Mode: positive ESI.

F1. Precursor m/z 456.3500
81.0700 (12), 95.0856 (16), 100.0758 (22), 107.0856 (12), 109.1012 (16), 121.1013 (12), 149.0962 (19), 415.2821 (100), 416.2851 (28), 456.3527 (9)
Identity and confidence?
Tentative composition C29H46NO3+. Another ion of the same compound would help confirm this. Some main peaks are unassigned, so the spectrum may be mixed. It comes off at 4.7 min.

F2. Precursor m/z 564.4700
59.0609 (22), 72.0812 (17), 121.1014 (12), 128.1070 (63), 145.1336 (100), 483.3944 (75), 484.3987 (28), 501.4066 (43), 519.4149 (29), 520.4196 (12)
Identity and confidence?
C33H62N3O4+; most likely C33H58N2O4 as [M+NH4]+. No structure assigned. It comes off at 4.6 min.
Peaks: 59.0609 C2H7N2+; 72.0812 C4H10N+; 121.1014 C9H13+; 128.1070 C7H14NO+; 145.1336 C7H17N2O+; 483.3944 C31H51N2O2+ (loss of C2H11NO2); 501.4066 C31H53N2O3+ (loss of C2H9NO); 519.4149 C31H55N2O4+ (loss of C2H7N)
Ranked candidates for C33H58N2O4 [M+NH4]+: CCCC(=O)NCCCCCNC(=O)CCC(C)C1CCC2C3CCC4CC(O)CCC4(C)C3CC(O)C12C (in silico) 0.15; something else 0.85

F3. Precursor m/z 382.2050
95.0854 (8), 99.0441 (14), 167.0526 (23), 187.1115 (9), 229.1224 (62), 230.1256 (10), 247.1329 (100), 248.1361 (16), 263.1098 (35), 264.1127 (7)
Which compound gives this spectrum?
Ranked ion formulas (unconfirmed): C20H32NO4S+ (80% of fragment height). Under C20H32NO4S+: main product ions: 263.1098 C15H19O2S+, 247.1329 C15H19O3+, 229.1224 C15H17O2+, 187.1115 C13H15O+, 167.0526 C9H11OS+, 99.0441 C5H7O2+, 95.0854 C7H11+. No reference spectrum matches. It comes off at 5.3 min.

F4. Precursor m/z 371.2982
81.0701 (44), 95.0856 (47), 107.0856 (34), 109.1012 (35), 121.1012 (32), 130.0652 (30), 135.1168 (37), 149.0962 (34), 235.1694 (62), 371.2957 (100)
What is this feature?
By mass alone: 135.1168 C10H15+, 130.0652 C9H8N+, 121.1012 C9H13+, 109.1012 C8H13+, 107.0856 C8H11+, 95.0856 C7H11+, 81.0701 C6H9+. No confident formula. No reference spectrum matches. It comes off at 5.1 min.

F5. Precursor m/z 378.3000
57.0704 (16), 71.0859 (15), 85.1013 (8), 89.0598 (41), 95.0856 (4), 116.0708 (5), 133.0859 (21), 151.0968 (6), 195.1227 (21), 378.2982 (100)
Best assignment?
Tentative composition C21H41NNaO3+. Another ion of the same compound would help confirm this. It comes off at 5.6 min.
Peaks: 57.0704 C4H9+; 71.0859 C5H11+; 85.1013 C6H13+; 95.0856 C7H11+; 116.0708 C5H10NO2+; 378.2982 C21H41NNaO3+ (precursor)

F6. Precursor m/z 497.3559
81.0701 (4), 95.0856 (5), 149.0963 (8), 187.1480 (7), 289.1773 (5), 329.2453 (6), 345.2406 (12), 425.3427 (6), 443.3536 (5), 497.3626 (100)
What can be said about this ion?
By mass alone: 95.0856 C7H11+, 81.0701 C6H9+. No confident formula. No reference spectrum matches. It comes off at 5.3 min.

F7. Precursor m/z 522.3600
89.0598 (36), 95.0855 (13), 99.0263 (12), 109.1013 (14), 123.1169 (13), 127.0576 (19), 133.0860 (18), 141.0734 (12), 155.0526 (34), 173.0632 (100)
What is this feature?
By mass alone: 123.1169 C9H15+, 109.1013 C8H13+, 95.0855 C7H11+, 89.0598 C4H9O2+. No confident formula. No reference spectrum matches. It comes off at 5.6 min.

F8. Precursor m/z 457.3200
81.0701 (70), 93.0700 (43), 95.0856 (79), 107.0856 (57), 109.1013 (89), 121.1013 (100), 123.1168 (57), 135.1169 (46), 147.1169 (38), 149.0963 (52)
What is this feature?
By mass alone: 147.1169 C11H15+, 135.1169 C10H15+, 123.1168 C9H15+, 121.1013 C9H13+, 109.1013 C8H13+, 107.0856 C8H11+, 95.0856 C7H11+, 93.0700 C7H9+, 81.0701 C6H9+. No confident formula. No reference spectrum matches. It comes off at 5.4 min.

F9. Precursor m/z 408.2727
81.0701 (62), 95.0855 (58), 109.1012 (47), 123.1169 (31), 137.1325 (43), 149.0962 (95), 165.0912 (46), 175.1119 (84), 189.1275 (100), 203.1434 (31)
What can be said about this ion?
Tentative composition C21H39NNaO5+. Another ion of the same compound would help confirm this. It comes off at 5.2 min.
Peaks: 81.0701 C6H9+; 95.0855 C7H11+; 109.1012 C8H13+; 123.1169 C9H15+; 137.1325 C10H17+; 149.0962 C10H13O+; 165.0912 C10H13O2+; 175.1119 C12H15O+; 189.1275 C13H17O+; 203.1434 C14H19O+

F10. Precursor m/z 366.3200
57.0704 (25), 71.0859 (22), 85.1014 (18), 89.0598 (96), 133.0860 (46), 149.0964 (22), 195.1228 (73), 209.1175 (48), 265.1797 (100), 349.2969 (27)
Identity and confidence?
C19H44NO5+; most likely C19H40O5 as [M+NH4]+. No structure assigned. Likely class: Organooxygen compounds. This scan alone may not settle the call. It comes off at 5.4 min.
Peaks: 57.0704 C4H9+; 71.0859 C5H11+; 85.1014 C6H13+; 149.0964 C10H13O+; 195.1228 C8H19O5+; 349.2969 C19H41O5+ (loss of NH3)
Ranked candidates for C19H40O5 [M+NH4]+: 2-[2-[2-(2-undecoxyethoxy)ethoxy]ethoxy]ethanol, CCCCCCCCCCCOCCOCCOCCOCCO 0.25; something else 0.75

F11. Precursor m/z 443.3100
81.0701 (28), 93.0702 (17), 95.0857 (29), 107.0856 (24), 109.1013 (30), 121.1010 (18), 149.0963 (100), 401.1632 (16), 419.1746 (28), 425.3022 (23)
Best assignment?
By mass alone: 121.1010 C9H13+, 109.1013 C8H13+, 107.0856 C8H11+, 95.0857 C7H11+, 93.0702 C7H9+, 81.0701 C6H9+. Ranked ion formulas (unconfirmed): C23H43N2O6+ (90% of fragment height). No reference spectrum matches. It comes off at 4.6 min.

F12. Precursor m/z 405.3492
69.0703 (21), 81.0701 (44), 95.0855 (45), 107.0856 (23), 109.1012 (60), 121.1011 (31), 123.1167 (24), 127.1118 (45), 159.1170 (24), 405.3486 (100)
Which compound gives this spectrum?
By mass alone: 159.1170 C12H15+, 123.1167 C9H15+, 121.1011 C9H13+, 109.1012 C8H13+, 107.0856 C8H11+, 95.0855 C7H11+, 81.0701 C6H9+, 69.0703 C5H9+. Ranked ion formulas (unconfirmed): C23H50O3P+ (100% of fragment height); C25H45N2O2+ (95% of fragment height). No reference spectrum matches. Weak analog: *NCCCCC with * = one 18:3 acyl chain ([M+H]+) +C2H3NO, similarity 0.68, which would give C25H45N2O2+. It comes off at 5.6 min.

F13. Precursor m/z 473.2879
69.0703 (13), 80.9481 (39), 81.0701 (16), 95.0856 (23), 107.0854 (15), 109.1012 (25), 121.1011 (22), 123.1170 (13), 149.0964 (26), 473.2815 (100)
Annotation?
By mass alone: 123.1170 C9H15+, 121.1011 C9H13+, 109.1012 C8H13+, 107.0854 C8H11+, 95.0856 C7H11+, 81.0701 C6H9+, 69.0703 C5H9+. No confident formula. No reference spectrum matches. It comes off at 4.9 min.

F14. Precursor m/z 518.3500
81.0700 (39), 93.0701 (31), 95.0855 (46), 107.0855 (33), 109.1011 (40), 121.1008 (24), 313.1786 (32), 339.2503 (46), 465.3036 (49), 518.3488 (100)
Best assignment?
Tentative composition C30H48NO6+. The call may need more than this one scan. It comes off at 5.1 min.
Peaks: 81.0700 C6H9+; 93.0701 C7H9+; 95.0855 C7H11+; 107.0855 C8H11+; 109.1011 C8H13+; 121.1008 C9H13+; 313.1786 C20H25O3+; 518.3488 C30H48NO6+ (precursor)

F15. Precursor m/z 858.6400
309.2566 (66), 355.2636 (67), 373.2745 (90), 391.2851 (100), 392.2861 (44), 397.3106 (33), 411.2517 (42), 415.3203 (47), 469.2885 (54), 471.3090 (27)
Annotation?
No confident formula. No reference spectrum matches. It comes off at 4.8 min.

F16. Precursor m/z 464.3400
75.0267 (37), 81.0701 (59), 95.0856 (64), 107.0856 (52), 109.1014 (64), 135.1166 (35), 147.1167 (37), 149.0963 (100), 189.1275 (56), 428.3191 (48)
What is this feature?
Tentative composition C27H46NO5+. Another ion of the same compound would help confirm this. It comes off at 4.6 min.
Peaks: 81.0701 C6H9+; 95.0856 C7H11+; 107.0856 C8H11+; 109.1014 C8H13+; 135.1166 C10H15+; 147.1167 C11H15+; 149.0963 C10H13O+; 189.1275 C13H17O+

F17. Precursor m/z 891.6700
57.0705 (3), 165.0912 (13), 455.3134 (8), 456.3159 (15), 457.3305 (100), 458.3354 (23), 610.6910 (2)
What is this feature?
Tentative composition C54H92NaO8+. Likely class: Steroids and steroid derivatives. It comes off at 5.4 min.
Peaks: 165.0912 C10H13O2+

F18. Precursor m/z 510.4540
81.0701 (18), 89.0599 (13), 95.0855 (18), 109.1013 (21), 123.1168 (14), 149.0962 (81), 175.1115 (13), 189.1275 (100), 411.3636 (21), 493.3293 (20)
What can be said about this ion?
By mass alone: 123.1168 C9H15+, 109.1013 C8H13+, 95.0855 C7H11+, 89.0599 C4H9O2+, 81.0701 C6H9+. Ranked ion formulas (unconfirmed): C31H60NO4+ (87% of fragment height). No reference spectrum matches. It comes off at 5.2 min.

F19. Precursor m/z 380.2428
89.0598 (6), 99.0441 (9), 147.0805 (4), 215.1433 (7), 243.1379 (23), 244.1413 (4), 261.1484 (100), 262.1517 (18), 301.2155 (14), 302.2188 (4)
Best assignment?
C21H34NO5+; most likely C21H30O5 as [M+NH4]+. No structure assigned. It comes off at 5.2 min.
Peaks: 99.0441 C5H7O2+; 147.0805 C10H11O+; 215.1433 C15H19O+; 261.1484 C16H21O3+; 301.2155 C20H29O2+ (loss of CH5NO3)

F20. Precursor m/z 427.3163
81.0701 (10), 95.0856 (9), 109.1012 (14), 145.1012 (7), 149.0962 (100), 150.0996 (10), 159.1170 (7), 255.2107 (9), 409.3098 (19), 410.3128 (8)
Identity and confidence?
By mass alone: 159.1170 C12H15+, 145.1012 C11H13+, 109.1012 C8H13+, 95.0856 C7H11+, 81.0701 C6H9+. Ranked ion formulas (unconfirmed): C23H43N2O5+ (84% of fragment height); C26H44NaO3+ (86% of fragment height). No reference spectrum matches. It comes off at 5.0 min.

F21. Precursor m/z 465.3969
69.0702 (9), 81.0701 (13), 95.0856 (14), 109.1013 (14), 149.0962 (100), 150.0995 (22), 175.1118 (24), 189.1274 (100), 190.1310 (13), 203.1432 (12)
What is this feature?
C29H53O4+; most likely C29H52O4 as [M+H]+. No structure assigned. It comes off at 5.2 min.
Peaks: 69.0702 C5H9+; 81.0701 C6H9+; 95.0856 C7H11+; 109.1013 C8H13+; 149.0962 C10H13O+; 175.1118 C12H15O+; 189.1274 C13H17O+; 203.1432 C14H19O+

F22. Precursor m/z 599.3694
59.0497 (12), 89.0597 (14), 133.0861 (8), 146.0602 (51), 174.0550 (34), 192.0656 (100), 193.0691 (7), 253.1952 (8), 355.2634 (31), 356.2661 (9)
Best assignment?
Tentative composition C34H51N2O7+. It comes off at 5.0 min.
Peaks: 59.0497 C3H7O+; 146.0602 C9H8NO+; 174.0550 C10H8NO2+; 192.0656 C10H10NO3+; 253.1952 C19H25+; 355.2634 C24H35O2+
Ranked candidates for C34H47NO7 [M+NH4]+: CC(CCC(=O)O)C1CCC2C3C(O)CC4CC(OC(=O)CC5C(=O)Nc6ccccc65)CCC4(C)C3CC(O)C12C (in silico) 0.17; something else 0.83

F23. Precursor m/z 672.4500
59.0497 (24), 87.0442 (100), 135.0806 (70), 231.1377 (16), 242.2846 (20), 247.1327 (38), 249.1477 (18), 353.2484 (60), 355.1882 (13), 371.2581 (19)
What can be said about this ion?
By mass alone: 87.0442 C4H7O2+, 59.0497 C3H7O+. Ranked ion formulas (unconfirmed): C39H62NO8+ (96% of fragment height). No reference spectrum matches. It comes off at 5.3 min.

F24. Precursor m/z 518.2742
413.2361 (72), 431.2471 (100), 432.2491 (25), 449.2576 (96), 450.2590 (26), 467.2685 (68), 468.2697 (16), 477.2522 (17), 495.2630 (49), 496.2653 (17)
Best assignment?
No confident formula. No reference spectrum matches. It comes off at 4.7 min.

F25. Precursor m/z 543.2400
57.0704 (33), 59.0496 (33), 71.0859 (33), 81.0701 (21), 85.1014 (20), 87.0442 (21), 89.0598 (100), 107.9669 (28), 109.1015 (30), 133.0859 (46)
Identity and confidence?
By mass alone: 109.1015 C8H13+, 89.0598 C4H9O2+, 87.0442 C4H7O2+, 85.1014 C6H13+, 81.0701 C6H9+, 71.0859 C5H11+, 59.0496 C3H7O+, 57.0704 C4H9+. Ranked ion formulas (unconfirmed): C21H39N2O14+ (95% of fragment height). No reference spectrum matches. It comes off at 5.4 min.

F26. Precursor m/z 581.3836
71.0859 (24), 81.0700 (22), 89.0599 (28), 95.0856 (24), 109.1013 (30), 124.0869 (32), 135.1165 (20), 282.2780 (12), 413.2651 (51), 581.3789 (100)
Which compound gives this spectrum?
By mass alone: 135.1165 C10H15+, 109.1013 C8H13+, 95.0856 C7H11+, 89.0599 C4H9O2+, 81.0700 C6H9+, 71.0859 C5H11+. No confident formula. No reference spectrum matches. It comes off at 5.6 min.

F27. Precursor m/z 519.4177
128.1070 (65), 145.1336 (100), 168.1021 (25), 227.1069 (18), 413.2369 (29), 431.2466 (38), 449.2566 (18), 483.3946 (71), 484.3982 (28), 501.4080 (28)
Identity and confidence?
C31H55N2O4+; most likely C31H54N2O4 as [M+H]+. No structure assigned. Likely class: Steroids and steroid derivatives. It comes off at 4.7 min.
Peaks: 128.1070 C7H14NO+; 145.1336 C7H17N2O+; 168.1021 C9H14NO2+; 227.1069 C15H15O2+; 483.3946 C31H51N2O2+ (loss of 2 H2O); 501.4080 C31H53N2O3+ (loss of H2O)
Ranked candidates for C31H54N2O4 [M+H]+: CC(=O)NCCCCCNC(=O)CCC(C)C1CCC2C3CCC4CC(O)CCC4(C)C3CC(O)C12C (in silico) 0.19; something else 0.81

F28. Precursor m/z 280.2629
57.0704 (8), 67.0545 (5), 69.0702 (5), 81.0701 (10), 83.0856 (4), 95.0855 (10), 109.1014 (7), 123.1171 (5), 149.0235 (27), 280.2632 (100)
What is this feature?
Composition C18H34NO+; not identified further. It comes off at 5.5 min.
Peaks: 57.0704 C4H9+; 67.0545 C5H7+; 69.0702 C5H9+; 81.0701 C6H9+; 83.0856 C6H11+; 95.0855 C7H11+; 109.1014 C8H13+; 123.1171 C9H15+; 280.2632 C18H34NO+ (precursor)

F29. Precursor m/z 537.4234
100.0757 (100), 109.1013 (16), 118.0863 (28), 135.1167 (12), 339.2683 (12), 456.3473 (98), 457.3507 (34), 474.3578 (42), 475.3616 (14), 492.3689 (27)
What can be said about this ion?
By mass alone: 135.1167 C10H15+, 118.0863 C5H12NO2+, 109.1013 C8H13+. No confident formula. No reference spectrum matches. It comes off at 4.7 min.

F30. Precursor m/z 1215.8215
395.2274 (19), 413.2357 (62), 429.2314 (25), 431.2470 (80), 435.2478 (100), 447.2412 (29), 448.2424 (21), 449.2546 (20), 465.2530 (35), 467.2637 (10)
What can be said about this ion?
C60H120NaO22+; most likely C30H60O11 as [2M+Na]+. No structure assigned. Likely class: Organooxygen compounds. Another ion of the same compound would help confirm this. It comes off at 4.7 min.
Peaks: 395.2274 C18H35O9+; 429.2314 C18H37O11+; 431.2470 C18H39O11+; 447.2412 C18H39O12+; 449.2546 C25H37O7+

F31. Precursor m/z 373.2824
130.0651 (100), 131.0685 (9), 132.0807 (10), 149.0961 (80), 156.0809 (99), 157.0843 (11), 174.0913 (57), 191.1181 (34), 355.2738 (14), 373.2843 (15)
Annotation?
C23H37N2O2+; most likely C23H36N2O2 as [M+H]+. No structure assigned. Likely class: Indoles and derivatives. It comes off at 5.3 min.
Peaks: 130.0651 C9H8N+; 132.0807 C9H10N+; 149.0961 C10H13O+; 156.0809 C11H10N+; 174.0913 C11H12NO+; 191.1181 C11H15N2O+; 355.2738 C23H35N2O+ (loss of H2O); 373.2843 C23H37N2O2+ (precursor)
Ranked candidates for C23H36N2O2 [M+H]+: CCCCCCCCCCCC(=O)NC(CO)Cc1c[nH]c2ccccc12 (in silico) 0.21; something else 0.79

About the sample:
Organism or sample type: Rattus norvegicus
Mass spectrometer: Q Exactive
This injection: material: feces
Title: ONR RatStudy
Keywords: Sleep Deprivation
MassIVE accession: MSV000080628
